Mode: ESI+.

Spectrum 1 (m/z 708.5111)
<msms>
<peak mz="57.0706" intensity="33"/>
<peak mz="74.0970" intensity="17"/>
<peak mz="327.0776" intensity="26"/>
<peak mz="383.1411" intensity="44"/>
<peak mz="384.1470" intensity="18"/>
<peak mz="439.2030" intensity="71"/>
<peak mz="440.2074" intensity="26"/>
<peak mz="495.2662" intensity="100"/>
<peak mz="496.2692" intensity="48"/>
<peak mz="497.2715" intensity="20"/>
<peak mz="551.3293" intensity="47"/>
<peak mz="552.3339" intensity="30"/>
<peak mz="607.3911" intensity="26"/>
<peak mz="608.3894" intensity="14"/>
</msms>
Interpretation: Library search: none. No confident formula. Low-mass fragments fit 74.0970 C4H12N+. RT 13.0 min.

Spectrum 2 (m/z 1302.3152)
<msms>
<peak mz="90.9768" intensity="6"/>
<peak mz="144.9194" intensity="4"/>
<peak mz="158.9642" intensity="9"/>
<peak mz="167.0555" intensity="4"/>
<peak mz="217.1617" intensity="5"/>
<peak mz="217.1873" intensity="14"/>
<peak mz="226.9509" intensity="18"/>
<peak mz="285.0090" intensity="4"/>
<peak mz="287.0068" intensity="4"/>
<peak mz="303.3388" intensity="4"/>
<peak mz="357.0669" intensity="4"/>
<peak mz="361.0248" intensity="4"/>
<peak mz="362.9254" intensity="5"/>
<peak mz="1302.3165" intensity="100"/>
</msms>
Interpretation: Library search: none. No confident formula. RT 12.2 min.

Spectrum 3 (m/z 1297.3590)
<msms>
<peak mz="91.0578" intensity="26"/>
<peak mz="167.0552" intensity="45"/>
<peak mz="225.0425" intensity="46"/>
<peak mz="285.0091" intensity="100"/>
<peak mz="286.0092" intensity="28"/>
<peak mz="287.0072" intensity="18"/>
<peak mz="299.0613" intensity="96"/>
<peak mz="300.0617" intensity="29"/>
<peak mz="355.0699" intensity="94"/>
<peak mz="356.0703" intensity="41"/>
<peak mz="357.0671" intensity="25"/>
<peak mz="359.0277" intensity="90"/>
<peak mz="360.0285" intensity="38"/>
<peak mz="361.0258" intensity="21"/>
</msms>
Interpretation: Likely siloxane background ion. RT 12.8 min.

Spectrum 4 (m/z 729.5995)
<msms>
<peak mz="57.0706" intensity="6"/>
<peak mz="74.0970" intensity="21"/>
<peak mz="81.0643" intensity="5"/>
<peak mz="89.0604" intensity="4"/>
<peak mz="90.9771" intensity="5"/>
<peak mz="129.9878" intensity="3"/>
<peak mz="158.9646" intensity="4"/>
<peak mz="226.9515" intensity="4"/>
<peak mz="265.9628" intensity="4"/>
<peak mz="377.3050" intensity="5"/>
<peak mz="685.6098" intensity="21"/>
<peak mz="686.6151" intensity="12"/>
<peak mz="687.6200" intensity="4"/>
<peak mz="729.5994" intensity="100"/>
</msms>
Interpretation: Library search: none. No confident formula. Low-mass fragments fit 89.0604 C4H9O2+, 74.0970 C4H12N+. RT 12.9 min.

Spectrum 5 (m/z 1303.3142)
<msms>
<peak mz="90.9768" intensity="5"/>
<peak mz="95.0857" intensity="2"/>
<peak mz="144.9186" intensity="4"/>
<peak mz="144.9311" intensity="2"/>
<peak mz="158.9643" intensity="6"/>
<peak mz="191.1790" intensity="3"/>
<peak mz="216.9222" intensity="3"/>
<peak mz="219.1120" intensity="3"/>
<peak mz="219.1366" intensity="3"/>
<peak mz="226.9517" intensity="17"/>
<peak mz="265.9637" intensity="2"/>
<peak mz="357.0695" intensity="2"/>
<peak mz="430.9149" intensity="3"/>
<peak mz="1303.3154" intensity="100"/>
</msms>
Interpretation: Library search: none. No confident formula. Low-mass fragments fit 95.0857 C7H11+. RT 13.0 min.

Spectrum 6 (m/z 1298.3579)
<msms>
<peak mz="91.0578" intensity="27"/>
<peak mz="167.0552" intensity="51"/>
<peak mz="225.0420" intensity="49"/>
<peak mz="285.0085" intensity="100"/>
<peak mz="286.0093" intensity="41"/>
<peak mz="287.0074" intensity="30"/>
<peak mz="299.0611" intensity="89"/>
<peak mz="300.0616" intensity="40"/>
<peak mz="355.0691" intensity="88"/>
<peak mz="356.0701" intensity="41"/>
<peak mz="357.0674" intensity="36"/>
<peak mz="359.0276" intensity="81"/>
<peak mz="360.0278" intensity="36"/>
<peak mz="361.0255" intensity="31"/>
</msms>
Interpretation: Likely siloxane background ion. RT 12.9 min.

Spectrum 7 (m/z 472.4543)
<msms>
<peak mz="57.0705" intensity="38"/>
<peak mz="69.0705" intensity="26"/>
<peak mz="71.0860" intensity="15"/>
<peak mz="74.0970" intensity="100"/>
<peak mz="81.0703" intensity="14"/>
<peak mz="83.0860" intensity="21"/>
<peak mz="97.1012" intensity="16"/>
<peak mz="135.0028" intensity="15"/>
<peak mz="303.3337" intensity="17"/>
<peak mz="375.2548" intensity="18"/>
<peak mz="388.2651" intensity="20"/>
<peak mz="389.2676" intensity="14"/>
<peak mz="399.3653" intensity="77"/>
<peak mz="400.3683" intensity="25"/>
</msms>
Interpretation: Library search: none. No confident formula. Low-mass fragments fit 97.1012 C7H13+, 83.0860 C6H11+, 81.0703 C6H9+, 74.0970 C4H12N+, 71.0860 C5H11+, 69.0705 C5H9+, 57.0705 C4H9+. RT 12.2 min.

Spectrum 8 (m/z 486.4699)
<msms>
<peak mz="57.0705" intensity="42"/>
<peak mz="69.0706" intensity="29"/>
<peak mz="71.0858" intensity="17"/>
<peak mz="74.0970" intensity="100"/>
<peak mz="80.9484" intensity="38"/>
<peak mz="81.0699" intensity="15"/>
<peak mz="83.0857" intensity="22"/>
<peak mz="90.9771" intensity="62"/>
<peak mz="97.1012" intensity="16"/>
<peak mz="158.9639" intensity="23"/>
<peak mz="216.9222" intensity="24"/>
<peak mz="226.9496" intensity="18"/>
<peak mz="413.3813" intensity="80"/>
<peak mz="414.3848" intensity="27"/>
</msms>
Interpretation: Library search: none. No confident formula. Low-mass fragments fit 97.1012 C7H13+, 83.0857 C6H11+, 81.0699 C6H9+, 74.0970 C4H12N+, 71.0858 C5H11+, 57.0705 C4H9+. RT 12.8 min.

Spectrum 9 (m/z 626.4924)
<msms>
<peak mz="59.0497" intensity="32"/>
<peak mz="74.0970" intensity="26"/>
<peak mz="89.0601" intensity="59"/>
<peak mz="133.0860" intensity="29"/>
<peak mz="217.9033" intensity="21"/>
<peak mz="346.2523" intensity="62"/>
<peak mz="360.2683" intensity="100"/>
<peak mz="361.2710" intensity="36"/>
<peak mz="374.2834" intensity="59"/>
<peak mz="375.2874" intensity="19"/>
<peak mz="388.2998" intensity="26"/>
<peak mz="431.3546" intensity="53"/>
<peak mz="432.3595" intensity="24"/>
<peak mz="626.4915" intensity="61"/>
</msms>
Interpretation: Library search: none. No confident formula. Low-mass fragments fit 133.0860 C6H13O3+, 89.0601 C4H9O2+, 74.0970 C4H12N+, 59.0497 C3H7O+. RT 12.9 min.

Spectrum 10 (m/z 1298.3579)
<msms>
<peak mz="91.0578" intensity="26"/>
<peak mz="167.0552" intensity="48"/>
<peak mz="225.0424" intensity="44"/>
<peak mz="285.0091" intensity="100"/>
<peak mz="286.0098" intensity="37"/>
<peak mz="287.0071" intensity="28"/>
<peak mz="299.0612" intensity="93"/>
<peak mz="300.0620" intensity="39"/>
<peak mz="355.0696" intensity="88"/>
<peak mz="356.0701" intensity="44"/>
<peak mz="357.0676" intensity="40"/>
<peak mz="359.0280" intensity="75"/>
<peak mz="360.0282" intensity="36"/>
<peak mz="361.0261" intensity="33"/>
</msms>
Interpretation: Likely siloxane background ion. RT 12.3 min.

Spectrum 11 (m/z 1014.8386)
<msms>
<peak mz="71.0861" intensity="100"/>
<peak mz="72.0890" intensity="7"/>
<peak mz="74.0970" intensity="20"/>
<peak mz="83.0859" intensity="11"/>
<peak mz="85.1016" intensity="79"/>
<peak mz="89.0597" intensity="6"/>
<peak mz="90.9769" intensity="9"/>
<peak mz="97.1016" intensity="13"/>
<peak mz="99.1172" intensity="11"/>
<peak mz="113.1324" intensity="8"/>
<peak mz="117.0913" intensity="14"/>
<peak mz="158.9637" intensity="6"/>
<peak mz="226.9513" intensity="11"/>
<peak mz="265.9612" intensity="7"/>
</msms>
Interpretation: Tentative composition C55H116NO14+. This spectrum alone may not be enough to confirm it. RT 12.4 min.
Structure candidates for C55H112O14 [M+NH4]+, most likely first: 10% CCCCCCCCCCCCCCCCOCC(C)OCC(C)OCC(C)OCC(C)OCC(C)OCC(C)OCC(C)OCC(C)OCC(C)OCC(C)OCC(C)OCC(C)OCC(C)O (in silico) | 90% something else
Peak assignments: m/z 71.0861 C5H11+ | m/z 83.0859 C6H11+ | m/z 85.1016 C6H13+ | m/z 97.1016 C7H13+ | m/z 99.1172 C7H15+ | m/z 113.1324 C8H17+ | m/z 117.0913 C6H13O2+

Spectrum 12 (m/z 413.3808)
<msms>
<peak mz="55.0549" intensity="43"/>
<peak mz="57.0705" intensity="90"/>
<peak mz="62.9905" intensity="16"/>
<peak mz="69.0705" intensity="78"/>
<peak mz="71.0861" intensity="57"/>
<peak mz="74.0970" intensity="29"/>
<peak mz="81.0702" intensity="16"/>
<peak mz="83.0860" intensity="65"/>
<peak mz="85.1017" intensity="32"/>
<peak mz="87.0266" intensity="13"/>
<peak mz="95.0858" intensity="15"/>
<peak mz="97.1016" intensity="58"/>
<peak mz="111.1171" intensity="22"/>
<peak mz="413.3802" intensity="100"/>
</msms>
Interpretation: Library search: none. No confident formula. Low-mass fragments fit 111.1171 C8H15+, 97.1016 C7H13+, 95.0858 C7H11+, 85.1017 C6H13+, 83.0860 C6H11+, 81.0702 C6H9+, 74.0970 C4H12N+, 71.0861 C5H11+, 69.0705 C5H9+, 57.0705 C4H9+. RT 12.2 min.

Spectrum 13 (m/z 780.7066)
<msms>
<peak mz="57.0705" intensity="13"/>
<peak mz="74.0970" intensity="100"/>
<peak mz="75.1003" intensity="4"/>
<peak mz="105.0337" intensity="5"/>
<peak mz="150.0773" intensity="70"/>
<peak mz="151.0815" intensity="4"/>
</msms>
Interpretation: Tentative composition C48H94NO6+. RT 12.8 min.
Peak assignments: m/z 57.0705 C4H9+ | m/z 105.0337 C7H5O+ | m/z 150.0773 C5H12NO4+

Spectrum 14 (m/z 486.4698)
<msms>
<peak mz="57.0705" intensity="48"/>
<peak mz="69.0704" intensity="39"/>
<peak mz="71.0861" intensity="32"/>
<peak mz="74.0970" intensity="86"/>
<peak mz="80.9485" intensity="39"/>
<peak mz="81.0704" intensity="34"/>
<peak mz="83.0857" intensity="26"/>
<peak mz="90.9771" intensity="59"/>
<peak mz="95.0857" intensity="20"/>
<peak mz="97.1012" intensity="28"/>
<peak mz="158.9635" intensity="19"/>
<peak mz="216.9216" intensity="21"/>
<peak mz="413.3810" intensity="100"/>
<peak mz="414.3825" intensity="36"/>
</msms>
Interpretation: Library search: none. No confident formula. Low-mass fragments fit 97.1012 C7H13+, 95.0857 C7H11+, 83.0857 C6H11+, 81.0704 C6H9+, 74.0970 C4H12N+, 71.0861 C5H11+, 69.0704 C5H9+. RT 12.2 min.

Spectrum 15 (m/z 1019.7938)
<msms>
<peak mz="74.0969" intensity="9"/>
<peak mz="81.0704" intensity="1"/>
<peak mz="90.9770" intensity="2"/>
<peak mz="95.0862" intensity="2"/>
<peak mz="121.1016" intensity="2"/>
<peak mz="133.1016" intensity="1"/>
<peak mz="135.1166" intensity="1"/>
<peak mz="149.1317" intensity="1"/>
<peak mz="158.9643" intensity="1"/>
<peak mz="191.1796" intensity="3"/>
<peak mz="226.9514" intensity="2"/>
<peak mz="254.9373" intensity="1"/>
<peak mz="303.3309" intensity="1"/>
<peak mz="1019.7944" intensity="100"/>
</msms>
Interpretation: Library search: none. No confident formula. Low-mass fragments fit 133.1016 C10H13+, 121.1016 C9H13+, 95.0862 C7H11+, 81.0704 C6H9+, 74.0969 C4H12N+. RT 12.2 min.

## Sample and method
Source given for the study: environmental samples
MS platform: Q Exactive HF
Preparation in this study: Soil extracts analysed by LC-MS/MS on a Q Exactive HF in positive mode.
Setting: forest
Material: forest soil
Method: positive mode LC-MS/MS, Q Exactive HF
Project: Tuebingen Forest Soil Meta-Metabolome
